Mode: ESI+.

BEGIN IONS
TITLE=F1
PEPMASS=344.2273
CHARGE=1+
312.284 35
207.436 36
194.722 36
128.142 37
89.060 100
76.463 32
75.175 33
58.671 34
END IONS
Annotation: Tentatively heptaethylene glycol, OCCOCCOCCOCCOCCOCCOCCO (C14H30O8, [M+NH4]+). Some main peaks are unassigned, so the spectrum may be mixed. Retention 90 s. Collision energy 50.

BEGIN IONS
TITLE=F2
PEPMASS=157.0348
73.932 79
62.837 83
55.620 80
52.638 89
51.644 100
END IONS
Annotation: Composition C4H13O2S2+; not identified further. A better scan would help confirm this. Some main peaks are unassigned, so the spectrum may be mixed. Retention 90 s. Collision energy 50.

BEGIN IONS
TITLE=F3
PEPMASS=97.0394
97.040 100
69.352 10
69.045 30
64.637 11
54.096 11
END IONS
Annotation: Composition C4H5N2O+; not identified further. A better scan would help confirm this. Retention 90 s. Collision energy 50.

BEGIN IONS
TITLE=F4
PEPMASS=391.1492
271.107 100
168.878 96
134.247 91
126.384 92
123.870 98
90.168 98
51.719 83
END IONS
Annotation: Ion formula probably C19H23N2O7+. A better scan would help confirm this. Some main peaks are unassigned, so the spectrum may be mixed. Retention 90 s. Collision energy 50.

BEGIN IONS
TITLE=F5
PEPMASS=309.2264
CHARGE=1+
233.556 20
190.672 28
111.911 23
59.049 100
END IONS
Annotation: C15H33O6+; most likely C15H32O6 as [M+H]+. No structure assigned. A better scan would help confirm this. Retention 90 s. Collision energy 50.
Peak formulas, by exact mass: 59.049 = C3H7O+
Candidates for C15H32O6 [M+H]+, with the chance of each: PPG (5), CC(O)COC(C)COC(C)COC(C)COC(C)CO, p=35%; something else, p=65%

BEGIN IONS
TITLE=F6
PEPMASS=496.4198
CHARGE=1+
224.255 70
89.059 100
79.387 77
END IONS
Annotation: Ion formula probably C26H58NO7+. A better scan would help confirm this. Some main peaks are unassigned, so the spectrum may be mixed. Retention 90 s. Collision energy 50.

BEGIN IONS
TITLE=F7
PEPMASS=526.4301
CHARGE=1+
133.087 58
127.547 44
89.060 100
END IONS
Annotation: Ion formula probably C27H60NO8+. A better scan would help confirm this. Retention 90 s. Collision energy 50.

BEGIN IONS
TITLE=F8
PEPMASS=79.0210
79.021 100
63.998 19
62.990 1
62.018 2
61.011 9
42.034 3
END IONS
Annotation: [M+H]+ of C2H6OS, probably Dimethyl sulfoxide, C[S+](C)[O-]. Retention 91 s. Collision energy 50.
Peak formulas, by exact mass: 61.011 = C2H5S+ (loss of H2O); 79.021 = C2H7OS+ precursor
Candidates for C2H6OS [M+H]+, with the chance of each: Dimethyl sulfoxide, C[S+](C)[O-], p=89%; something else, p=11%

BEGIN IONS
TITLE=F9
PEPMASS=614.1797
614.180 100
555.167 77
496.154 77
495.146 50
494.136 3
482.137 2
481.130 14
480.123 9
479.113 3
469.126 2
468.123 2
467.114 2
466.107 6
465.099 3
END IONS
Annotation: Ion formula probably C22H32N9O8S2+. Another ion of the same compound would help confirm this. Retention 91 s. Collision energy 50.
Peak formulas, by exact mass: 466.107 = C16H20N9O4S2+ (loss of C6H12O4); 479.113 = C14H23N8O7S2+ (loss of C8H9NO); 480.123 = C17H22N9O4S2+ (loss of C5H10O4); 614.180 = C22H32N9O8S2+ precursor

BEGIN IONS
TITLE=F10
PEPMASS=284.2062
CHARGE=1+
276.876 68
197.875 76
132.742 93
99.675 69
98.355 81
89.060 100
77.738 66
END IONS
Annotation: Composition C12H30NO6+; not identified further. A better scan would help confirm this. Some main peaks are unassigned, so the spectrum may be mixed. Retention 91 s. Collision energy 50.

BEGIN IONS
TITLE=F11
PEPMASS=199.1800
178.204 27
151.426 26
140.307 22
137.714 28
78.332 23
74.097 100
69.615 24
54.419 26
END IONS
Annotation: Composition C11H23N2O+; not identified further. A better scan would help confirm this. Some main peaks are unassigned, so the spectrum may be mixed. Retention 91 s. Collision energy 50.

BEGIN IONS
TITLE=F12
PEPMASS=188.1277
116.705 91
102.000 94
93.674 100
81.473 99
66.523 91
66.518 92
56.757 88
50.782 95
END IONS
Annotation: Composition C9H18NO3+; not identified further. A better scan would help confirm this. Some main peaks are unassigned, so the spectrum may be mixed. Retention 92 s. Collision energy 50.

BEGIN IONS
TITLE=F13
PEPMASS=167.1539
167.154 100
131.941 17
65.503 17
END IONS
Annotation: Ion formula probably C10H19N2+. A better scan would help confirm this. Retention 92 s. Collision energy 50.

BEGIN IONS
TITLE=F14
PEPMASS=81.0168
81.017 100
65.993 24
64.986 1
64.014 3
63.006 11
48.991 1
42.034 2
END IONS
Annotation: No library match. No formula scored well. Mass differences fit H2O to 63.006. Small ions: 42.034 C2H4N+. Retention 92 s. Collision energy 50.

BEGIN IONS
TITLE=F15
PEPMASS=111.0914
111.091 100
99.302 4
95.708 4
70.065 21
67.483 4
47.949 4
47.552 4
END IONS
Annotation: Composition C6H11N2+; not identified further. A better scan would help confirm this. Retention 93 s. Collision energy 50.
Peak formulas, by exact mass: 70.065 = C4H8N+ (loss of C2H3N); 111.091 = C6H11N2+ precursor

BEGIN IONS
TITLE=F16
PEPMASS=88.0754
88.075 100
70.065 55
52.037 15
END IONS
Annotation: C4H10NO+; most likely C4H9NO as [M+H]+. No structure assigned. A better scan would help confirm this. Retention 93 s. Collision energy 50.
Peak formulas, by exact mass: 70.065 = C4H8N+ (loss of H2O); 88.075 = C4H10NO+ precursor
Candidates for C4H9NO [M+H]+, with the chance of each: 2-(1-Aziridinyl)ethanol, OCCN1CC1, p=29%; something else, p=71%

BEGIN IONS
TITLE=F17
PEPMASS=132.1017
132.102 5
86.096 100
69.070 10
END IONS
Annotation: [M+H]+ of C6H13NO2; a weak lead is Isoleucine, CCC(C)C(N)C(=O)O or something close to it. Class: Carboxylic acids and derivatives. Retention 93 s. Collision energy 50.
Peak formulas, by exact mass: 69.070 = C5H9+ (loss of CH5NO2); 86.096 = C5H12N+ (loss of CH2O2); 132.102 = C6H14NO2+ precursor
Candidates for C6H13NO2 [M+H]+, with the chance of each: Isoleucine, CCC(C)C(N)C(=O)O, p=30%; Leucine, CC(C)CC(N)C(=O)O, p=9%; Norleucine, CCCCC(N)C(=O)O, p=3%; something else, p=58%

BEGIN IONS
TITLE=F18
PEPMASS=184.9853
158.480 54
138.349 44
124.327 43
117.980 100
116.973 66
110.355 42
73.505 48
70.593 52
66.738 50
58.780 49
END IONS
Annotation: Likely inorganic or metal-containing ion. A better scan would help confirm this. Retention 93 s. Collision energy 50.

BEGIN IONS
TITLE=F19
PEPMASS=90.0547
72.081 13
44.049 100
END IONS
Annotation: C3H8NO2+; most likely C3H7NO2 as [M+H]+. No structure assigned. Class: Carboxylic acids and derivatives. Retention 93 s. Collision energy 50.
Peak formulas, by exact mass: 44.049 = C2H6N+ (loss of CH2O2)
Candidates for C3H7NO2 [M+H]+, with the chance of each: Alanine, CC(N)C(=O)O, p=26%; Sarcosine, CNCC(=O)O, p=13%; something else, p=61%

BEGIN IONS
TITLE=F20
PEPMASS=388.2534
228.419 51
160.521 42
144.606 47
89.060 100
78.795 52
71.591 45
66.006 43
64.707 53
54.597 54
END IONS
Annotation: Ion formula probably C16H38NO9+. A better scan would help confirm this. Some main peaks are unassigned, so the spectrum may be mixed. Retention 93 s. Collision energy 50.

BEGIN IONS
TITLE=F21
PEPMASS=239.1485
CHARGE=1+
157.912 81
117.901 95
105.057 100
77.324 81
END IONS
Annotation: Composition C10H23O6+; not identified further. A better scan would help confirm this. Some main peaks are unassigned, so the spectrum may be mixed. Retention 93 s. Collision energy 50.

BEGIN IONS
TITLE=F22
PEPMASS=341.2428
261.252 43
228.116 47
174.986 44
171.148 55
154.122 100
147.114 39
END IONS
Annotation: Ion formula probably C18H33N2O4+. A better scan would help confirm this. Retention 93 s. Collision energy 50.

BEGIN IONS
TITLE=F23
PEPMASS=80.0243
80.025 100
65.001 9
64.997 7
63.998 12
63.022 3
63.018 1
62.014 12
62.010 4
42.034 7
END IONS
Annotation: Composition C2H7OS+; not identified further. The selected precursor is its M+1 isotope peak. Retention 93 s. Collision energy 50.

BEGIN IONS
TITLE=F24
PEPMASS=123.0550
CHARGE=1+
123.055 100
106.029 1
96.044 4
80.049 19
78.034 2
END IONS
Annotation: [M+H]+ of C6H6N2O; probably Nicotinamide, NC(=O)c1cccnc1 or a near isomer. Class: Pyridines and derivatives. Retention 94 s. Collision energy 50.
Peak formulas, by exact mass: 78.034 = C5H4N+ (loss of CH3NO); 80.049 = C5H6N+ (loss of HNCO); 96.044 = C5H6NO+ (loss of HCN); 106.029 = C6H4NO+ (loss of NH3); 123.055 = C6H7N2O+ precursor
Candidates for C6H6N2O [M+H]+, with the chance of each: Nicotinamide, NC(=O)c1cccnc1, p=45%; something else, p=55%

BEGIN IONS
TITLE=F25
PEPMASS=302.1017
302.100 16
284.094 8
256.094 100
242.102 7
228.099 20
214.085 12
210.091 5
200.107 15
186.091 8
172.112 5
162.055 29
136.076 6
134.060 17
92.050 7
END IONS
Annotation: C16H16NO5+; most likely C16H15NO5 as [M+H]+. No structure assigned. Retention 94 s. Collision energy 50.

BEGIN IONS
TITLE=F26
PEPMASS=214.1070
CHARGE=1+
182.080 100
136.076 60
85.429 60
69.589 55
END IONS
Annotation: Composition C10H16NO4+; not identified further. A better scan would help confirm this. Retention 94 s. Collision energy 50.
Peak formulas, by exact mass: 136.076 = C8H10NO+ (loss of C2H6O3); 182.080 = C9H12NO3+ (loss of CH4O)

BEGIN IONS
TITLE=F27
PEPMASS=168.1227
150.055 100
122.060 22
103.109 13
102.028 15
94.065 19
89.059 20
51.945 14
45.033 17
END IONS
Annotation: Ion formula probably C6H18NO4+. A better scan would help confirm this. Some main peaks are unassigned, so the spectrum may be mixed. Retention 94 s. Collision energy 50.

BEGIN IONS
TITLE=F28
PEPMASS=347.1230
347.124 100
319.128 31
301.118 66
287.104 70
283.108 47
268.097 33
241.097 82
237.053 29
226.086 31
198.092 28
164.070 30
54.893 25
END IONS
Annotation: C17H19N2O6+; most likely C17H18N2O6 as [M+H]+. No structure assigned. Retention 94 s. Collision energy 50.
Peak formulas, by exact mass: 164.070 = C9H10NO2+ (loss of C8H9NO4); 226.086 = C14H12NO2+ (loss of C3H7NO4); 241.097 = C14H13N2O2+ (loss of C3H6O4); 268.097 = C16H14NO3+ (loss of CH5NO3); 283.108 = C16H15N2O3+ (loss of CH2O2 + H2O); 301.118 = C16H17N2O4+ (loss of CH2O2); 319.128 = C16H19N2O5+ (loss of CO); 347.124 = C17H19N2O6+ precursor
Candidates for C17H18N2O6 [M+H]+, with the chance of each: Nifedipine, COC(=O)C1=C(C)NC(C)=C(C(=O)OC)C1c1ccccc1[N+](=O)[O-], p=30%; O=Cc1cc(CCC(=O)O)c(Cc2[nH]c(C=O)cc2CCC(=O)O)[nH]1, p=19%; Cc1ccc(C)c(C2NC(CC(=O)O)(C(=O)O)C3C(=O)NC(=O)C23)c1, p=3%; CC1=C(CCC(=O)O)C(=O)N=C1C=C1NC(=O)C(CCC(=O)O)=C1C (in silico), p=3%; something else, p=45%

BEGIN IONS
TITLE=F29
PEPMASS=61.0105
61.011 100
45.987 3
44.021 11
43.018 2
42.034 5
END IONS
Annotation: Ion formula probably C2H5S+. Another ion of the same compound would help confirm this. Retention 94 s. Collision energy 50.

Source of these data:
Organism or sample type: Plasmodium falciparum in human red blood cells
Acquired on: Thermo Orbitrap Exploris 240
Dose: 41 µM
Time: 12 h
Health: infected
Material: red blood cells
Strain: PfD7-GFP
Run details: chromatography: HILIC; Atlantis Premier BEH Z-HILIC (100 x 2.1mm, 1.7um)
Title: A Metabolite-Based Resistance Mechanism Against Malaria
